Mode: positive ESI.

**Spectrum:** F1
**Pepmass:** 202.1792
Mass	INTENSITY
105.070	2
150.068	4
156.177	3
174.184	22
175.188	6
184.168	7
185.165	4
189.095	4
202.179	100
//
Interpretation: The ion is C11H24NO2+. This scan alone may not settle the call. Retention time: 261 s.

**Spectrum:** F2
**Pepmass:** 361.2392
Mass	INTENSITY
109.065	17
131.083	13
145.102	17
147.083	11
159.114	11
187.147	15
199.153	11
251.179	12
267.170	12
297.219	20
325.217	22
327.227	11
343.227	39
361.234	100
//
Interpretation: Losses from the precursor: H2O to 343.227, 2 H2O to 325.217. Retention time: 262 s.

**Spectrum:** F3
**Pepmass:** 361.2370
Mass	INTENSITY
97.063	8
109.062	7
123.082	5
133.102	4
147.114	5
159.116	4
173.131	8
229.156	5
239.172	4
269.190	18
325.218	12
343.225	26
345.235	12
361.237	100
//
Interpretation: C22H33O4+; most likely C22H32O4 as [M+H]+. No structure assigned. Retention time: 263 s.

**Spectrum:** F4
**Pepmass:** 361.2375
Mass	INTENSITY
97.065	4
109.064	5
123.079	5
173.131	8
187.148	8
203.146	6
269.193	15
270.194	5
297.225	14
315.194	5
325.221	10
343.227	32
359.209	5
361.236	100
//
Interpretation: [M+H]+ of C22H32O4; best candidate, uncertain: 9alpha-hydroxy-3-oxo-23,24-bisnorchol-4-en-22-oate, CC(C(=O)O)C1CCC2C3CCC4=CC(=O)CCC4(C)C3(O)CCC12C. Retention time: 263 s.

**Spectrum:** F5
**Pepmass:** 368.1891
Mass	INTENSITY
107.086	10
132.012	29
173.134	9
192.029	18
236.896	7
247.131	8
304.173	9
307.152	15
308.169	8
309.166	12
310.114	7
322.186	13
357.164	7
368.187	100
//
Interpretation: Best ion formula, uncertain: C19H30NO4S+. This scan alone may not settle the call. Retention time: 264 s.

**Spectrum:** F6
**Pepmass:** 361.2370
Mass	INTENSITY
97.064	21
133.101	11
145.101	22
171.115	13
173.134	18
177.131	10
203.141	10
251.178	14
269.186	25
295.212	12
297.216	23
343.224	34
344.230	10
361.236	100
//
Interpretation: C22H33O4+; most likely C22H32O4 as [M+H]+. No structure assigned. Retention time: 264 s.

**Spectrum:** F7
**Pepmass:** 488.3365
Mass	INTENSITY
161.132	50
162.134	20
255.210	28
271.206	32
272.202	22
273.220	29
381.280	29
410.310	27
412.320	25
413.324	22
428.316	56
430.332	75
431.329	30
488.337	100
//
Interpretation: C29H46NO5+; most likely C29H45NO5 as [M+H]+. No structure assigned. Confidence 0.88. Retention time: 265 s.
Ranked candidates for C29H45NO5 [M+H]+: 16% CC(=O)OC1CCC2(C)C(CCC3C2CCC2(C)C3CC3OC4(OCC(C)CC4=NO)C(C)C32)C1; 5% CC(=O)OC1CCC2(C)C(CCC3C2CCC2(C)C3CC3OC4(CC(C)CO4)C(=NO)C(C)C32)C1; 79% none of these
Peak assignments: 488.337 C29H46NO5+ precursor; 430.332 C27H44NO3+; 428.316 C27H42NO3+; 412.320 C27H42NO2+; 381.280 C26H37O2+; 273.220 C19H29O+; 271.206 C19H27O+; 255.210 C19H27+; 161.132 C12H17+

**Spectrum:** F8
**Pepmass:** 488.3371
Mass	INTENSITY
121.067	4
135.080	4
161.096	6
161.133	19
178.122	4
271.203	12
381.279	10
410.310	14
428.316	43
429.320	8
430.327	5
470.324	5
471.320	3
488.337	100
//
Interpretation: The ion is C29H46NO5+. This scan alone may not settle the call. Confidence 0.94. Retention time: 266 s.
Peak assignments: 488.337 C29H46NO5+ precursor; 470.324 C29H44NO4+; 428.316 C27H42NO3+; 381.279 C26H37O2+; 178.122 C11H16NO+; 161.096 C11H13O+; 135.080 C9H11O+

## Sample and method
Source: Homo sapiens
Mass spectrometer: maXis impact HD
Preparation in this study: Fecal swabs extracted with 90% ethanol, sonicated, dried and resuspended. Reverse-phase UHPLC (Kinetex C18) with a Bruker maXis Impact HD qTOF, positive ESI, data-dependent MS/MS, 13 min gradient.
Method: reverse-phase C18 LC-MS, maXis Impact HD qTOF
Material: stool (fecal swab)
Extract: 90% ethanol-water
Dataset: American Gut Phase 1 - Metabolomics
